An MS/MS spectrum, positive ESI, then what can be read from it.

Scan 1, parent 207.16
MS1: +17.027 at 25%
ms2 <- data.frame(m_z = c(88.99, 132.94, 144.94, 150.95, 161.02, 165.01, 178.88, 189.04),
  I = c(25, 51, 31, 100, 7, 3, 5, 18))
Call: Ion formula probably C10H23O4+. This spectrum alone may not be enough to confirm it. It comes off at 8.3 min. CE 35.

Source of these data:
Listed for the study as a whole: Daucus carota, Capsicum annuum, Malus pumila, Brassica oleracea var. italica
Mass spectrometer: LTQ-FT (Thermo Fisher Scientific)
Run details: isolate: KDRI2022_SE62_KP001; tissue: fruit; organism: Malus pumila
Data set: LC-MS analysis of 15 vegetables and fruits
